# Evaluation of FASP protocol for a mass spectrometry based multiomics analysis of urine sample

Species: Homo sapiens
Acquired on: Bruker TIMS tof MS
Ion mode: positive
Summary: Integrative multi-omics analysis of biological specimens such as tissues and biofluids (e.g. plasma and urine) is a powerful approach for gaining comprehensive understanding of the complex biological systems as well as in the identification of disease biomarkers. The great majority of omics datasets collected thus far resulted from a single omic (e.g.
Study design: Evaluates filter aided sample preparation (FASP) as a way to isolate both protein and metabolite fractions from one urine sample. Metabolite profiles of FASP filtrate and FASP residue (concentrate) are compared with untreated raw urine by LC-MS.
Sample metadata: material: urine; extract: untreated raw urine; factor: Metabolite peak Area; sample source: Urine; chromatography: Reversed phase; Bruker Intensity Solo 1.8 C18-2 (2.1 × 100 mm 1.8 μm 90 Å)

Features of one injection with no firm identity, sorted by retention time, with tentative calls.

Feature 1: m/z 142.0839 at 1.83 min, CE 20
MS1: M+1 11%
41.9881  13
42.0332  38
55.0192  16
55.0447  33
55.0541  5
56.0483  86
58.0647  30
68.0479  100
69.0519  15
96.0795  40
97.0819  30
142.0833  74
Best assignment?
Mass differences fit CH2O2 to 96.0795. Candidate ion formulas, none certain: C7H12NO2+ (score 0.66, explains 70%). The first would be C7H11NO2 as [M+H]+. Assuming C7H12NO2+: fragment formulas: 96.0795 C6H10N+, 68.0479 C4H6N+, 58.0647 C3H8N+, 56.0483 C3H6N+, 55.0541 C4H7+, 55.0192 C3H3O+, 42.0332 C2H4N+. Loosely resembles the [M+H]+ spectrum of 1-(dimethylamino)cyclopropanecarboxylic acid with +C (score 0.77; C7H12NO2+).

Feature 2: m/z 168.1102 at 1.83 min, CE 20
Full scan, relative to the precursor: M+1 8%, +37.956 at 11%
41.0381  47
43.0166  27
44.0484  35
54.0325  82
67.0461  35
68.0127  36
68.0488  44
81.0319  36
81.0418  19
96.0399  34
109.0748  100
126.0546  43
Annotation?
Ion formula probably C8H14N3O+. A better scan would help confirm this. (p = 0.79).
Peak formulas, by exact mass: 41.0381 = C3H5+; 43.0166 = C2H3O+; 44.0484 = C2H6N+; 54.0325 = C3H4N+; 68.0127 = C3H2NO+; 68.0488 = C4H6N+; 109.0748 = C6H9N2+ loss of C2H5NO
Possible structures for C8H13N3O [M+H]+ (probability): N-[2-(1-methylimidazol-4-yl)ethyl]acetamide, CC(=O)NCCc1cn(C)cn1 8%; N-[2-(5-methyl-1H-imidazol-4-yl)ethyl]acetamide, CC(=O)NCCc1nc[nH]c1C 4%; something else 88%

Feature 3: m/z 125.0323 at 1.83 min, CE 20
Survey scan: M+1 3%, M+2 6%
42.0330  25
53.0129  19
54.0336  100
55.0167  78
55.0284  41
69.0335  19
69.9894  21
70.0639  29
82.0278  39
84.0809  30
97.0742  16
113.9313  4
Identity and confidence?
Ion C5H5N2O2+, likely [M+H]+ of C5H4N2O2; structure open. (p = 0.82).
Peak formulas, by exact mass: 42.0330 = C2H4N+ loss of C3HNO2; 53.0129 = C2HN2+ loss of C3H4O2; 54.0336 = C3H4N+ loss of C2HNO2; 55.0167 = C3H3O+ loss of C2H2N2O; 55.0284 = C2H3N2+ loss of C3H2O2; 69.0335 = C4H5O+ loss of CN2O; 82.0278 = C4H4NO+ loss of HNCO
